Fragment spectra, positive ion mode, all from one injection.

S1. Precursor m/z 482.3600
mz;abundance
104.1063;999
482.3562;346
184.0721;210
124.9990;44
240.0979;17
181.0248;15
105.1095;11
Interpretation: Fragments with one fitting formula: 104.1063 C5H14NO+. Often a marker: 104.1063 (choline); isomers are possible. Formula candidates: C31H48NO3+ (score 0.16, explains 49%). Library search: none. Observed at 1165 s.

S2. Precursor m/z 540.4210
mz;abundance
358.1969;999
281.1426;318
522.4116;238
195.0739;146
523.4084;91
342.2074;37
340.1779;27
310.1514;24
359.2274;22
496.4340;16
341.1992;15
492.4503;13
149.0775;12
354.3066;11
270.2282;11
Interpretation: Ion formula probably C31H58NO6+. This scan alone may not settle the call. Observed at 1169 s.

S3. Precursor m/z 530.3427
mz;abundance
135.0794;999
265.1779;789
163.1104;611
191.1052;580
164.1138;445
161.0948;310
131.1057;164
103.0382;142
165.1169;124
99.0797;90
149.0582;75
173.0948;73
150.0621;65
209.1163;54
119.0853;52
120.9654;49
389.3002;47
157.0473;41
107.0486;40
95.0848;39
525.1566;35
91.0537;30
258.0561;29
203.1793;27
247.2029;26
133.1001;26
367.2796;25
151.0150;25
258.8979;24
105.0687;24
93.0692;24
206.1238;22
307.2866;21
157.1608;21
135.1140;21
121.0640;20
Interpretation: Fragments with one fitting formula: 163.1104 C11H15O+, 135.0794 C9H11O+, 131.1057 C7H15O2+, 103.0382 C4H7O3+, 99.0797 C6H11O+. Formula: undetermined. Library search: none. Observed at 1173 s.

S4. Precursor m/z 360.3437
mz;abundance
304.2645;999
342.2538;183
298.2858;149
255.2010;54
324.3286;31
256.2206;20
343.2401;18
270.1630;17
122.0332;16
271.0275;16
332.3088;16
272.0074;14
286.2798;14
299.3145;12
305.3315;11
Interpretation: Ion formula probably C21H46NO3+. This scan alone may not settle the call. Much of the strong signal is not assigned to this ion. Observed at 1191 s.

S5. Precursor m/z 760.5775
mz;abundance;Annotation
184.0220;999;C7H6NO5+
575.6061;124;
743.5022;117;
742.4053;47;
606.5567;46;
619.6191;20;
496.3661;17;
617.5903;17;
504.3881;14;
610.3911;10;
Interpretation: A weak lead: PC 34:1, C42H83NO8P, [M]+. (p = 0.61). Observed at 1194 s.

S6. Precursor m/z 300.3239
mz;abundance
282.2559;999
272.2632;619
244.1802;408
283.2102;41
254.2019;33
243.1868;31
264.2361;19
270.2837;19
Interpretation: Ion formula probably C19H42NO+. This scan alone may not settle the call. Observed at 1213 s.

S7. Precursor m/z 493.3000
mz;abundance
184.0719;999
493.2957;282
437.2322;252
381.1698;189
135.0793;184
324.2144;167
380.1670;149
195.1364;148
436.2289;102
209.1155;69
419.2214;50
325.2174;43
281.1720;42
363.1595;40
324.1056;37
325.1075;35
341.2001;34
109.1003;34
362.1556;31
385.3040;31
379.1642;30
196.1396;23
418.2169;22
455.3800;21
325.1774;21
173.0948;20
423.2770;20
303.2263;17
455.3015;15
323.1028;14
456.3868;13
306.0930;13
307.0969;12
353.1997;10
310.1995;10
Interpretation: Fragments with one fitting formula: 135.0793 C9H11O+. Formula candidates: C23H46N2O7P+ (score 0.14, explains 63%). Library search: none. Observed at 1220 s.

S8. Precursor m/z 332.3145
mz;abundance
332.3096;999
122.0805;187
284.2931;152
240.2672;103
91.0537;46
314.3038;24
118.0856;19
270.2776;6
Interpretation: Mass differences fit H2O to 314.3038. Fragments with one fitting formula: 122.0805 C4H12NO3+, 118.0856 C5H12NO2+, 91.0537 C7H7+. Often a marker: 91.0537 (benzyl or tropylium); isomers are possible. Formula: undetermined. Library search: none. Observed at 1235 s.

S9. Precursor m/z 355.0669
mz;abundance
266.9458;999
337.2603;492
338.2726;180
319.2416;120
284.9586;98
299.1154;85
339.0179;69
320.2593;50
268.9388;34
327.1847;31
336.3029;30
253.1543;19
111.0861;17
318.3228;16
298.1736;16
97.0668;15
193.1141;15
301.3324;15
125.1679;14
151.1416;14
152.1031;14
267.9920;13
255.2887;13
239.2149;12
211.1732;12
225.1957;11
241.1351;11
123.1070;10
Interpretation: Reads as siloxane background ion. This scan alone may not settle the call. (p = 0.93). Observed at 1239 s.

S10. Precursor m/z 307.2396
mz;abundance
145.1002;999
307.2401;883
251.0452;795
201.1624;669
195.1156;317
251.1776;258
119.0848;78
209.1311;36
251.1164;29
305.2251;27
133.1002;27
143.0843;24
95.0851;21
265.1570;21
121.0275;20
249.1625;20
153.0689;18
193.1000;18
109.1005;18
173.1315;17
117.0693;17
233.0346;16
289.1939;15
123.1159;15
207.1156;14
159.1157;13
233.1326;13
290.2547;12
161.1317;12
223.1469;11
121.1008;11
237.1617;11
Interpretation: Mass differences fit C4H8 to 251.1776. Fragments with one fitting formula: 145.1002 C11H13+, 119.0848 C9H11+. Formula: undetermined. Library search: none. Observed at 1240 s.

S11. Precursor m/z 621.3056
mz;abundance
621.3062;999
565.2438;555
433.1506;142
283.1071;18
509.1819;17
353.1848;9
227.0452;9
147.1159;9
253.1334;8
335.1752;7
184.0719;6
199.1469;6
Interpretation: Mass differences fit C4H8 to 565.2438. Formula candidates: C33H51O7P2+ (score 0.43, explains 100%). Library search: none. Observed at 1257 s.

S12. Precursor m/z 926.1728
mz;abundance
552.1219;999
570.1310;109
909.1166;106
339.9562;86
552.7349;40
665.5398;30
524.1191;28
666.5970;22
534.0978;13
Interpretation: Ion formula probably C28H47N7O20P3S+. (p = 0.57). Observed at 1259 s.

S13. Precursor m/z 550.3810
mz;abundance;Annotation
183.9897;999;C7H5O4P+•
532.3656;796;
533.2892;50;
416.3797;36;
378.2667;34;
507.2941;29;
184.8206;24;
288.2357;22;
461.9995;21;
461.2979;20;
328.2076;17;
462.9869;17;
504.3879;14;
527.5293;14;
514.3892;13;
270.3133;12;
487.2291;12;
409.2028;11;
326.1960;11;
534.9711;11;
480.2773;11;
Interpretation: Ion formula probably C28H57NO7P+. This scan alone may not settle the call. (p = 0.67). Observed at 1267 s.

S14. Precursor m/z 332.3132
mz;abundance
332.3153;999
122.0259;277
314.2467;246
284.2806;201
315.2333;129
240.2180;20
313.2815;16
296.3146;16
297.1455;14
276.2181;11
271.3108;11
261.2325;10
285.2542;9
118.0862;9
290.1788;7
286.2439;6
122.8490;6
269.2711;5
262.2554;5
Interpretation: Ion formula C19H42NO3+; adduct and structure open. This scan alone may not settle the call. Observed at 1298 s.

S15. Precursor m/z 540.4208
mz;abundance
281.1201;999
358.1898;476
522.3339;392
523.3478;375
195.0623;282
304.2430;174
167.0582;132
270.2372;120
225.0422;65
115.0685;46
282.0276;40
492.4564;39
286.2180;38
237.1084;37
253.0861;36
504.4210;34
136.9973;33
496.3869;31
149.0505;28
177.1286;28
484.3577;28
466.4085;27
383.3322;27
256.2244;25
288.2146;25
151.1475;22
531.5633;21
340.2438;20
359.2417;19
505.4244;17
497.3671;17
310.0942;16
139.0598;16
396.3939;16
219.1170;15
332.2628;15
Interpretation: Ion formula probably C31H58NO6+. This scan alone may not settle the call. Observed at 1301 s.

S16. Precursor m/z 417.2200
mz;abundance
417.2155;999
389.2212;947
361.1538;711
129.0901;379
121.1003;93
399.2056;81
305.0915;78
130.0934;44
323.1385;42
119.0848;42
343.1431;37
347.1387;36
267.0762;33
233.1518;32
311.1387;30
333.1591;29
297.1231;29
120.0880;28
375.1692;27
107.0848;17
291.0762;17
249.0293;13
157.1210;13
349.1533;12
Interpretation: Fragments with one fitting formula: 129.0901 C7H13O2+, 121.1003 C9H13+. Formula: undetermined. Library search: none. Observed at 1334 s.

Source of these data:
Sample origin: Homo sapiens
Acquired on: LTQ Orbitrap Velos
Study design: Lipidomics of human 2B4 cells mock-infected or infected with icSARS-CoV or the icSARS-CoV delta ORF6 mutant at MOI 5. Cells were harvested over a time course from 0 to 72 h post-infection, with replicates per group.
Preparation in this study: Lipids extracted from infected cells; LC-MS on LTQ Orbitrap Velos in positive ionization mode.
This injection: dose: MOI 5; time: 60 h post-infection; treatment: mock infection; method: lipidomics, positive ionization, LTQ Orbitrap Velos; strain: 2B4; material: cells
Dataset: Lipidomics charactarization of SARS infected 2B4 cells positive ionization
